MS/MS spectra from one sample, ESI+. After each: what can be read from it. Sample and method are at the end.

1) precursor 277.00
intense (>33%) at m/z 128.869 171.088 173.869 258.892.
Likely inorganic or metal-containing ion. A better scan would help confirm this. Elutes at 351 s.

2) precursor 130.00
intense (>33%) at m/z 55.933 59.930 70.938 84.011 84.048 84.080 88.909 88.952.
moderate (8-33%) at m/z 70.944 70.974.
Likely inorganic or metal-containing ion. A better scan would help confirm this. Elutes at 351 s.

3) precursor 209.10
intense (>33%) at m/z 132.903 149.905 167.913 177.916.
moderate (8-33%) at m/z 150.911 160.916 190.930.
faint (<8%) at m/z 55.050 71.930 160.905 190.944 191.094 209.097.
Likely inorganic or metal-containing ion. Elutes at 351 s.

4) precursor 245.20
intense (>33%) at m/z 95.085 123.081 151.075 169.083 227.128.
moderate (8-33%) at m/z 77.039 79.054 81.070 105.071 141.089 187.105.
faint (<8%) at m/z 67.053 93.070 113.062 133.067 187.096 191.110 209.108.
Formula: undetermined. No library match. Elutes at 352 s.

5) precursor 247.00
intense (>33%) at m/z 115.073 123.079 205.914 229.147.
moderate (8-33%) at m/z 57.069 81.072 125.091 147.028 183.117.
Likely inorganic or metal-containing ion. A better scan would help confirm this. Elutes at 352 s.

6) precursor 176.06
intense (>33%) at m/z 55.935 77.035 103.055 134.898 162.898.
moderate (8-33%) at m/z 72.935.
Likely inorganic or metal-containing ion. A better scan would help confirm this. Elutes at 352 s.

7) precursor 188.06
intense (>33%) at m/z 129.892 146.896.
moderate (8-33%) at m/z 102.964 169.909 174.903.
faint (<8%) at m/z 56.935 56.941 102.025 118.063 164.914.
Likely inorganic or metal-containing ion. Elutes at 352 s.

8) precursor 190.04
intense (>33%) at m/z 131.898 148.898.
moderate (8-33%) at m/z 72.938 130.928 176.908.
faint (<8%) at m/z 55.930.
Likely inorganic or metal-containing ion. Elutes at 352 s.

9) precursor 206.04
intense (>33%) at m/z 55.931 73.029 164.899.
Likely siloxane background ion. A better scan would help confirm this. Elutes at 352 s.

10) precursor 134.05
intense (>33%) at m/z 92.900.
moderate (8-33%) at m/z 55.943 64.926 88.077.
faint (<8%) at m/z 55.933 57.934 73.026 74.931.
Likely inorganic or metal-containing ion. Elutes at 352 s.

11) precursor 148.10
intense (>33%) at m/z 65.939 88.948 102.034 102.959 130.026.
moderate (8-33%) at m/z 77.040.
Likely inorganic or metal-containing ion. A better scan would help confirm this. Elutes at 352 s.

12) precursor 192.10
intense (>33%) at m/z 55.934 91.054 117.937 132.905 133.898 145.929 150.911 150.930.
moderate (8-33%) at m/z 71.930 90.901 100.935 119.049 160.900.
Likely inorganic or metal-containing ion. A better scan would help confirm this. Elutes at 353 s.

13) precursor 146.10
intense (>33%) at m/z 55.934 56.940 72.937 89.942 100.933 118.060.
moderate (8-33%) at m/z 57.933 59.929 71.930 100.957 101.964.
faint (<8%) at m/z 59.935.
Likely inorganic or metal-containing ion. Elutes at 353 s.

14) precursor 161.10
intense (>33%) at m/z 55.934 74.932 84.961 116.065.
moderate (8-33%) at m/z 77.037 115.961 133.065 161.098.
Likely inorganic or metal-containing ion. Elutes at 353 s.

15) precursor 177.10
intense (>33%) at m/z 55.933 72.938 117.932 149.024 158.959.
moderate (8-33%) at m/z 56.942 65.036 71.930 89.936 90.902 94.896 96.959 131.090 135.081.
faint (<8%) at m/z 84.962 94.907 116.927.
Likely inorganic or metal-containing ion. Elutes at 353 s.

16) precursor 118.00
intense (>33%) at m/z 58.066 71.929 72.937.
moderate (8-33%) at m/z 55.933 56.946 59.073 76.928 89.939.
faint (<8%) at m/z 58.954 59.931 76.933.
Likely inorganic or metal-containing ion. Elutes at 353 s.

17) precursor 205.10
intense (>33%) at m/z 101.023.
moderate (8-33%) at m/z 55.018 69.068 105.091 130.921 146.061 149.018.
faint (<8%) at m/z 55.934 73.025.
Formula: undetermined. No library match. Elutes at 353 s.

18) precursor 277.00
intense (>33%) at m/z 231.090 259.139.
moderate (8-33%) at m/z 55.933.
Likely inorganic or metal-containing ion. A better scan would help confirm this. Elutes at 353 s.

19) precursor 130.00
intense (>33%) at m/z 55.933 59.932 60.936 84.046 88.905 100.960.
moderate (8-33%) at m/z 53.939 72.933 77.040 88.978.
Likely inorganic or metal-containing ion. Elutes at 353 s.

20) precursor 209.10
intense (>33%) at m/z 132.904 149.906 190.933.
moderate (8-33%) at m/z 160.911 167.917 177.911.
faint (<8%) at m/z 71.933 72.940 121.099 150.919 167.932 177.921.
Likely inorganic or metal-containing ion. Elutes at 354 s.

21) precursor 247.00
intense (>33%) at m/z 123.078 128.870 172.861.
Likely inorganic or metal-containing ion. A better scan would help confirm this. Elutes at 354 s.

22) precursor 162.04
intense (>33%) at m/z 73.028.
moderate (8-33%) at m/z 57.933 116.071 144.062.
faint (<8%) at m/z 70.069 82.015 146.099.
Formula: undetermined. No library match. Elutes at 354 s.

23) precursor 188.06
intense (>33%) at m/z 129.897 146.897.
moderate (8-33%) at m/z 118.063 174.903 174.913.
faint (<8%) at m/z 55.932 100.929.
Likely inorganic or metal-containing ion. Elutes at 354 s.

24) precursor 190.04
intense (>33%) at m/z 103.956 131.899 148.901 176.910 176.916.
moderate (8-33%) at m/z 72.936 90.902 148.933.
Likely inorganic or metal-containing ion. Elutes at 355 s.

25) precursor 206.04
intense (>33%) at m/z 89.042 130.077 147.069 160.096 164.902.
Likely siloxane background ion. A better scan would help confirm this. Elutes at 355 s.

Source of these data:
Organism or sample type: Mus musculus
Instrument: ABI Sciex 5600 TripleTOF
Genotype: wild type
Material: serum
Treatment: untreated control
Sample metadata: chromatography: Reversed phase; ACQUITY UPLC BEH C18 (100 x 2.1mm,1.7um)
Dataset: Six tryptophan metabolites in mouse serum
